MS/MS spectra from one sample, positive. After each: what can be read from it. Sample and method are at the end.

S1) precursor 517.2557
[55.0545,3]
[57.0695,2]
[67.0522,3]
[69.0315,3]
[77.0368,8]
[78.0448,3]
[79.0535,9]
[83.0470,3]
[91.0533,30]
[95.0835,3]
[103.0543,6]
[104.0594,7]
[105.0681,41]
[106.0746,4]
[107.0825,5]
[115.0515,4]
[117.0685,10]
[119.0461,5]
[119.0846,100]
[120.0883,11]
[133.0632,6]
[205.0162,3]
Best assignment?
Low-mass fragments fit 103.0543 C8H7+. Formula: undetermined. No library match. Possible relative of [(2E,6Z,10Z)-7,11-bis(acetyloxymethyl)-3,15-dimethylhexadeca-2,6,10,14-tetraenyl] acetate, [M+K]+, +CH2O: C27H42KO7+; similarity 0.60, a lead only. Elutes at 171 s.

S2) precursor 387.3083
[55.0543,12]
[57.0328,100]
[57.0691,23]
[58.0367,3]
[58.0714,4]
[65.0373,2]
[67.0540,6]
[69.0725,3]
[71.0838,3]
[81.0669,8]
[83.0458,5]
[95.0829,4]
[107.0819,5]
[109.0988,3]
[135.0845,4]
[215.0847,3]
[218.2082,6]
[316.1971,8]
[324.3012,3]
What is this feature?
Likely formula C22H42O5 ([M+H]+, ion C22H43O5+). Class: Glycerolipids. Confidence 0.93. Elutes at 161 s.
Annotated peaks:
  67.0540 = C5H7+
  57.0691 = C4H9+
  57.0328 = C3H5O+
  55.0543 = C4H7+

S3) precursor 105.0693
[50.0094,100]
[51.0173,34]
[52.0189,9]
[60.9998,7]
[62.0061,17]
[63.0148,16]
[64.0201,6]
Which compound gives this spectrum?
Ion formula C8H9+; adduct and structure open. Much of the strong signal is not assigned to this ion. Elutes at 162 s.

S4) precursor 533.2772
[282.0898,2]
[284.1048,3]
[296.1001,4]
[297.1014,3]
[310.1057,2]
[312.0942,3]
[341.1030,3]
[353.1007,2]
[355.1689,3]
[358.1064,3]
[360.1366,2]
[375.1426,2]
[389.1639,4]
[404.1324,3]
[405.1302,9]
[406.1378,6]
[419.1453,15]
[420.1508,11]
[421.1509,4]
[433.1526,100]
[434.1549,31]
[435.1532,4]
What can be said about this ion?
[M+H]+ of C35H36N2O3; best candidate, uncertain: 2-Anilino-3-methyl-6-(dibutylamino)fluoran, CCCCN(CCCC)c1ccc2c(c1)Oc1cc(C)c(Nc3ccccc3)cc1C21OC(=O)c2ccccc21. Class: Benzopyrans. Confidence 0.60. Elutes at 172 s.
Candidates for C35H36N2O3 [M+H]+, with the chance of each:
  0.60 2-Anilino-3-methyl-6-(dibutylamino)fluoran, CCCCN(CCCC)c1ccc2c(c1)Oc1cc(C)c(Nc3ccccc3)cc1C21OC(=O)c2ccccc21
  0.40 none of these
Annotated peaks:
  433.1526 = C28H21N2O3+

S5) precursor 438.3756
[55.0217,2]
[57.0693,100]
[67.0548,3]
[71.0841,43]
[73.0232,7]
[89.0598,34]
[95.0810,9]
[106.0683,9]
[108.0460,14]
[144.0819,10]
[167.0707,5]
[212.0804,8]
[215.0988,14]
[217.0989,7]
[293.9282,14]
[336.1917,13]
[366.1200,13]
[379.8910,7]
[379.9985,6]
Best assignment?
Likely formula C23H48O6 ([M+NH4]+, ion C23H52NO6+). Class: Organooxygen compounds. This scan alone may not settle the call. Confidence 0.79. Elutes at 165 s.
Candidates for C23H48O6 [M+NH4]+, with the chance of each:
  0.21 2-[2-[2-[2-(2-tridecoxyethoxy)ethoxy]ethoxy]ethoxy]ethanol, CCCCCCCCCCCCCOCCOCCOCCOCCOCCO
  0.79 none of these
Annotated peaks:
  71.0841 = C5H11+
  57.0693 = C4H9+

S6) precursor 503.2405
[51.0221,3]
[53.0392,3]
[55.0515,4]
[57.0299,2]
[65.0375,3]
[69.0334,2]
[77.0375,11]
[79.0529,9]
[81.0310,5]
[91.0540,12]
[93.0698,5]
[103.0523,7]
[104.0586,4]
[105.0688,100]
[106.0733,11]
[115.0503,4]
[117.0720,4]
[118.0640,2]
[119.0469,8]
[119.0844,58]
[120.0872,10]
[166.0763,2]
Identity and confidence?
Low-mass fragments fit 93.0698 C7H9+, 91.0540 C7H7+. Formula: undetermined. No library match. Elutes at 166 s.

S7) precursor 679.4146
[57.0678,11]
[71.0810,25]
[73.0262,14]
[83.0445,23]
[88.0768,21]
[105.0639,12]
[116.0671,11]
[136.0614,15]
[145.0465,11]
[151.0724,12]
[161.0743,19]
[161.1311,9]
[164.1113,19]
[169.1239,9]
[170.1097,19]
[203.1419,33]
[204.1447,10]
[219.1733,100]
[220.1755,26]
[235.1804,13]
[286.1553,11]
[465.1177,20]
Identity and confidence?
Ion formula C39H60NaO8+; adduct and structure open. This ion alone may not settle the call. Much of the strong signal is not assigned to this ion. Elutes at 169 s.

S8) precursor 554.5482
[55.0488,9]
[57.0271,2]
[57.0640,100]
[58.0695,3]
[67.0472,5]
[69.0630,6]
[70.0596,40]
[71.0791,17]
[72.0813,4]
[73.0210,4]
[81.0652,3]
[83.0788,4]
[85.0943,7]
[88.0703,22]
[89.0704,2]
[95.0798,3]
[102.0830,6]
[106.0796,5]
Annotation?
Best ion formula, uncertain: C35H72NO3+. This scan alone may not settle the call. Much of the strong signal is not assigned to this ion. Elutes at 164 s.

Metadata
Species: Antarctic bacteria
Acquired on: Agilent QTOF
Preparation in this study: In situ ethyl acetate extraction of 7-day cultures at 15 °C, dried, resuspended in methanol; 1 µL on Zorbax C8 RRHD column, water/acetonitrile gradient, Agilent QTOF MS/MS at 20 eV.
Run details: medium: ES
Title: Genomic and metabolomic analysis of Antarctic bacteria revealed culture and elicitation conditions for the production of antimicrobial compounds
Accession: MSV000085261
